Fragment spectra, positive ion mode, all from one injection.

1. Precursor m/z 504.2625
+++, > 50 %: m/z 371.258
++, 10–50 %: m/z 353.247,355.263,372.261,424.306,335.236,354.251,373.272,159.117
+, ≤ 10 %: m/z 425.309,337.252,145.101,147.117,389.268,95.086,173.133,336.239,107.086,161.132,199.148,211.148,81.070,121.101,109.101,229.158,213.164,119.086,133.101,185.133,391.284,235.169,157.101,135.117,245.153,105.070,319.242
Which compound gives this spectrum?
The ion is C24H42NO8S+. A better scan would help confirm this. RT 221 s.

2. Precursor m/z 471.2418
+++, > 50 %: m/z 355.263
++, 10–50 %: m/z 159.117 [C12H15+],356.266,337.252,147.117 [C11H15+],133.101 [C10H13+],95.085 [C7H11+],105.070 [C8H9+],145.101 [C11H13+],161.132 [C12H17+],107.086 [C8H11+],173.133 [C13H17+],119.086 [C9H11+],81.070 [C6H9+],213.164 [C16H21+],199.148 [C15H19+],121.101 [C9H13+],373.274 [C24H37O3+ loss of H2O4S],135.117 [C10H15+],109.101 [C8H13+],319.241,93.070 [C7H9+],131.086 [C10H11+],207.138 [C13H19O2+],227.179 [C17H23+],338.256,185.133 [C14H17+]
+, ≤ 10 %: m/z 175.148 [C13H19+],187.148 [C14H19+],241.194 [C18H25+],101.060 [C5H9O2+],453.231 [C24H37O6S+ loss of H2O],149.132 [C11H17+],157.101 [C12H13+],247.169 [C16H23O2+],99.044 [C5H7O2+]
What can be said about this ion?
Best ion formula, uncertain: C24H39O7S+. Class: Steroids and steroid derivatives. (p = 0.74). RT 221 s.

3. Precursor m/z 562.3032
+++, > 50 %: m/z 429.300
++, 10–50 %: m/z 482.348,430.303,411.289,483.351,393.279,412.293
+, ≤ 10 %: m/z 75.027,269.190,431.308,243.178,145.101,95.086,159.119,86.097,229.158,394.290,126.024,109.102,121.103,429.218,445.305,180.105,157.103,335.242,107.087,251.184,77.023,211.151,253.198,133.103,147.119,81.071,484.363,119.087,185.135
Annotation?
Best ion formula, uncertain: C27H48NO9S+. RT 229 s.

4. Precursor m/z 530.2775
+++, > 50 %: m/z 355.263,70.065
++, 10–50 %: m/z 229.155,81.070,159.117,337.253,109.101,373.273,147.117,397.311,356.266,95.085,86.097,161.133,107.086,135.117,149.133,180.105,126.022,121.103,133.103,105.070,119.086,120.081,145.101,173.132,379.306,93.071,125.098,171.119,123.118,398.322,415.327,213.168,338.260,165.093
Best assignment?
Best ion formula, uncertain: C22H44NO13+. The call may need more than this one scan. RT 222 s.

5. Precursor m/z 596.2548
+++, > 50 %: m/z 126.022 [C2H8NO3S+],462.267,337.252 [C24H33O+],464.283 [C22H42NO9+]
++, 10–50 %: m/z 319.241 [C24H31+],463.271,208.064 [C7H14NO4S+],209.133 [C16H17+],227.143 [C16H19O+],338.255,159.117 [C12H15+],213.164 [C16H21+],199.148 [C15H19+],201.164 [C15H21+],227.178 [C17H23+],107.085 [C8H11+]
+, ≤ 10 %: m/z 465.287,480.278,147.117 [C11H15+],215.179 [C16H23+],161.132 [C12H17+],145.101 [C11H13+],211.149 [C16H19+],320.245,185.133 [C14H17+],339.267 [C24H35O+],81.070 [C6H9+],225.163 [C17H21+],241.195 [C18H25+],135.117 [C10H15+],133.101 [C10H13+],175.148 [C13H19+],157.101 [C12H13+],95.085 [C7H11+],229.159 [C16H21O+],119.086 [C9H11+]
What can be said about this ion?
[M+H]+ of C26H45NO10S2; a weak lead is 3-Sulfocholyltaurine, CC(CCC(=O)NCCS(=O)(=O)O)C1CCC2C3C(O)CC4CC(OS(=O)(=O)O)CCC4(C)C3CC(O)C12C or something close to it. Class: Steroids and steroid derivatives. (p = 0.52). RT 229 s.
Candidates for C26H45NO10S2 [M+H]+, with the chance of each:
  3-Sulfocholyltaurine, CC(CCC(=O)NCCS(=O)(=O)O)C1CCC2C3C(O)CC4CC(OS(=O)(=O)O)CCC4(C)C3CC(O)C12C (0.18)
  CC(CCC(=O)NCCS(=O)(=O)O)C1CCC2C3C(OS(=O)(=O)O)CC4CC(O)CCC4(C)C3CC(O)C12C (0.09)
  CC(CCC(=O)NCCS(=O)(=O)O)C1CCC2C3C(OS(=O)(=O)O)C(O)C4CC(O)CCC4(C)C3CCC12C (0.05)
  none of these (0.68)

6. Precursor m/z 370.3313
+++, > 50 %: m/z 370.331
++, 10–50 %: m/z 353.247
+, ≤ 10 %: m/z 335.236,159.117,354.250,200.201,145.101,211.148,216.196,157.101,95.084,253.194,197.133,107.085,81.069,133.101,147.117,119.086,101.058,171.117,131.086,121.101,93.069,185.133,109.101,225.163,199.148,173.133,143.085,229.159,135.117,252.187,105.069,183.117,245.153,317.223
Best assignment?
Small ions: 159.117 C12H15+, 157.101 C12H13+, 147.117 C11H15+, 145.101 C11H13+, 143.085 C11H11+, 135.117 C10H15+, 133.101 C10H13+, 131.086 C10H11+, 121.101 C9H13+, 119.086 C9H11+, 109.101 C8H13+, 107.085 C8H11+. RT 225 s.

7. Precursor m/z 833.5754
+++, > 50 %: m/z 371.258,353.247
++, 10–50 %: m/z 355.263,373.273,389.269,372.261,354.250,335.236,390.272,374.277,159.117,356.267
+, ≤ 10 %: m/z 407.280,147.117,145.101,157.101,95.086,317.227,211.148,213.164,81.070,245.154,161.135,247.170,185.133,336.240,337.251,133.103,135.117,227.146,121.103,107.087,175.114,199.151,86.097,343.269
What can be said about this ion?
Small ions: 159.117 C12H15+, 157.101 C12H13+, 147.117 C11H15+, 145.101 C11H13+, 95.086 C7H11+, 81.070 C6H9+. RT 225 s.

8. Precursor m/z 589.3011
+++, > 50 %: m/z 464.218 [C26H30N3O5+],465.224 [C28H33O6+]
++, 10–50 %: m/z 348.207 [C22H26N3O+],346.191 [C22H24N3O+],589.302 [precursor],466.231 [C26H32N3O5+],406.212 [C24H28N3O3+],343.165 [C19H23N2O4+],333.183,299.138 [C17H19N2O3+],421.236,392.197 [C23H26N3O3+],349.210,347.194,301.154 [C17H21N2O3+]
+, ≤ 10 %: m/z 405.204,407.215,447.216 [C28H31O5+],422.239,334.186,180.102 [C10H14NO2+],393.200,467.236,300.141,121.089,211.123,297.122,448.219,404.196,108.081,362.223
What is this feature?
C33H41N4O6+; most likely C33H40N4O6 as [M+H]+. No structure assigned. Class: Tetrapyrroles and derivatives. (p = 0.82). RT 225 s.
Candidates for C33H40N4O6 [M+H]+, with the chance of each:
  CC=C1C(=CC2=NC(=Cc3[nH]c(CC4NC(=O)C(CC)=C4C)c(C)c3CCC(=O)O)C(CCC(=O)O)=C2C)NC(=O)C1C (in silico) (0.10)
  none of these (0.90)

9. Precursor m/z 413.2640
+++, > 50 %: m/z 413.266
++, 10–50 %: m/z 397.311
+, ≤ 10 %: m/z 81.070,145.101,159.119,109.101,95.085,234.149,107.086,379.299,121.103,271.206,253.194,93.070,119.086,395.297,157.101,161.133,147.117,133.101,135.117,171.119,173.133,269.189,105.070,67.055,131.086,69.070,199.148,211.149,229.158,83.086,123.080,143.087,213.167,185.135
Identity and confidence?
Small ions: 173.133 C13H17+, 161.133 C12H17+, 157.101 C12H13+, 147.117 C11H15+, 145.101 C11H13+, 135.117 C10H15+, 133.101 C10H13+, 131.086 C10H11+, 119.086 C9H11+, 109.101 C8H13+, 107.086 C8H11+, 105.070 C8H9+, 95.085 C7H11+, 93.070 C7H9+, 83.086 C6H11+, 81.070 C6H9+, 69.070 C5H9+, 67.055 C5H7+. RT 228 s.

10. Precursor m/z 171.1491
+++, > 50 %: m/z 171.149 [precursor],89.071 [C3H9N2O+ loss of C6H10],72.045 [C3H6NO+ loss of C6H13N]
++, 10–50 %: m/z 150.014,83.086 [C6H11+ loss of C3H8N2O],122.019,148.977
+, ≤ 10 %: m/z 55.055 [C4H7+],132.006,69.071 [C5H9+],109.103,97.102 [C7H13+ loss of C2H6N2O],67.055 [C5H7+],90.075,125.962,143.087,107.086,130.968,73.048
What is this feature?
[M+H]+ of C9H18N2O; best candidate, uncertain: 3-Cyclohexyl-1,1-dimethylurea, CN(C)C(=O)NC1CCCCC1. (p = 0.62). RT 226 s.
Candidates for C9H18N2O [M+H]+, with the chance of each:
  3-Cyclohexyl-1,1-dimethylurea, CN(C)C(=O)NC1CCCCC1 (0.62)
  none of these (0.38)

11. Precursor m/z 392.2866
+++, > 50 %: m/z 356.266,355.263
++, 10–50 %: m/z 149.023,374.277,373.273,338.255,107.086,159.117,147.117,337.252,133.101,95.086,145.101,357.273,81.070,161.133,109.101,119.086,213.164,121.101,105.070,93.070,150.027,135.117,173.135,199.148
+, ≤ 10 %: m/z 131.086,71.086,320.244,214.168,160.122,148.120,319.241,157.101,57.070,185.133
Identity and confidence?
The ion is C24H39O4+. Class: Steroids and steroid derivatives. What was isolated is the M+1 isotope of that ion. (p = 0.97). RT 223 s.

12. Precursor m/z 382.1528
+++, > 50 %: m/z 250.112 [C11H16N5S+ from *n1cnc2c(NCC=C(C)C)nc(SC)nc21],182.050 [C6H8N5S+]
++, 10–50 %: m/z 382.154 [precursor],194.050,251.115
+, ≤ 10 %: m/z 301.180,331.226,347.185,313.215,283.169,273.185,95.085 [C7H11+],107.086 [C8H11+],69.070 [C5H9+ from *CC=C(C)C],285.184,147.117,183.053,329.174,145.101,252.108,159.117,121.101,255.174,81.070,109.101,253.195,133.101,167.106,131.086,319.187,93.070,199.148,349.238,303.194,193.122,299.200
Annotation?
Likely CSc1nc(NCC=C(C)C)c2ncn(C3OC(CO)C(O)C3O)c2n1 (C16H23N5O4S, [M+H]+). Class: Purine nucleosides. (p = 0.72). RT 225 s.
Candidates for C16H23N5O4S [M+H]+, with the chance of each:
  CSc1nc(NCC=C(C)C)c2ncn(C3OC(CO)C(O)C3O)c2n1 (0.72)
  none of these (0.28)

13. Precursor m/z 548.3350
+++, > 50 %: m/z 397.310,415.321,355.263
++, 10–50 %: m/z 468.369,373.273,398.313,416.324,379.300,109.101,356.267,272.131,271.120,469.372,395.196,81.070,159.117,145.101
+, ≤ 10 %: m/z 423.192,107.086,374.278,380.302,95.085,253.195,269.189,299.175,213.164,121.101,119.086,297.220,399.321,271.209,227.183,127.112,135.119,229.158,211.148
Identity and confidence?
Mass differences fit HPO3 to 468.369. Small ions: 159.117 C12H15+, 145.101 C11H13+, 121.101 C9H13+, 119.086 C9H11+, 109.101 C8H13+, 107.086 C8H11+, 95.085 C7H11+, 81.070 C6H9+. RT 227 s.

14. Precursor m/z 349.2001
+++, > 50 %: m/z 333.205,257.189 [C18H25O+ loss of C2H4O4],285.184 [C19H25O2+ loss of CH2O2 + H2O],303.194 [C19H27O3+ loss of CH2O2],331.195,95.086 [C7H11+],287.200 [C19H27O2+ loss of CH2O3],349.201 [precursor],147.117 [C11H15+]
++, 10–50 %: m/z 171.117 [C13H15+],133.101 [C10H13+],81.070 [C6H9+],121.101 [C9H13+],107.086 [C8H11+],109.101 [C8H13+],159.117 [C12H15+],119.086 [C9H11+],173.133 [C13H17+],269.190 [C19H25O+ loss of CH4O4],126.022,93.070 [C7H9+],131.086 [C10H11+],313.220,85.065 [C5H9O+],145.101 [C11H13+],217.123 [C14H17O2+],105.070 [C8H9+],267.178,157.103,239.180 [C18H23+],243.174 [C17H23O+],331.230,332.197,183.118 [C14H15+],169.101 [C13H13+],211.148 [C16H19+]
Annotation?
C20H29O5+; most likely C20H28O5 as [M+H]+. No structure assigned. (p = 0.82). RT 227 s.

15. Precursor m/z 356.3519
+++, > 50 %: m/z 356.352 [precursor]
+, ≤ 10 %: m/z 200.201 [C12H26NO+],202.217 [C12H28NO+],81.070 [C6H9+],95.085 [C7H11+],55.055 [C4H7+],83.086 [C6H11+],159.117,184.206 [C12H26N+],133.101 [C10H13+],105.070 [C8H9+],145.101,58.066 [C3H8N+],213.164,107.085 [C8H11+],119.085 [C9H11+],69.070 [C5H9+],97.101 [C7H13+],147.117 [C11H15+],93.070 [C7H9+],214.167,161.132 [C12H17+],199.149,121.101 [C9H13+],135.117 [C10H15+],201.204,131.086,109.101 [C8H13+],160.120,173.133
Annotation?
Best ion formula, uncertain: C22H46NO2+. (p = 0.71). RT 224 s.

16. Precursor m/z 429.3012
+++, > 50 %: m/z 429.302 [precursor]
++, 10–50 %: m/z 411.289 [C27H39O3+ loss of H2O],95.085 [C7H11+],159.119,162.112,393.279 [C27H37O2+ loss of 2 H2O],412.293,145.101 [C11H13+],107.086 [C8H11+],81.070 [C6H9+],165.091 [C10H13O2+],253.195 [C19H25+],157.103,109.101 [C8H13+],133.101 [C10H13+],121.101 [C9H13+],93.070 [C7H9+],119.086 [C9H11+],197.133 [C15H17+],147.117 [C11H15+],271.205 [C19H27O+],269.190 [C19H25O+],171.119,229.158 [C16H21O+],211.149 [C16H19+],123.080 [C8H11O+],161.133 [C12H17+],105.070 [C8H9+]
+, ≤ 10 %: m/z 199.149 [C15H19+],135.117 [C10H15+],173.133 [C13H17+],225.164 [C17H21+],413.306,185.135,131.086 [C10H11+],239.180 [C18H23+]
What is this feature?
The ion is C27H41O4+. A better scan would help confirm this. (p = 0.95). RT 227 s.

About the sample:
Organism or sample type: Mus musculus
Mass spectrometer: Q-Exactive
Preparation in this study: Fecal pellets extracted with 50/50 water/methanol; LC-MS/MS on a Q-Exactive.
Sample metadata: treatment: room air control; latitude and longitude as deposited: 32.84 N, 117.26 W; cage: 8; setting: On counter; extract: 50/50 water/methanol; medium: high-fat diet; time: collection 4; genotype: LDLR knockout; material: feces; dose: 6 weeks
Project: Mouse Fecal Metabolites
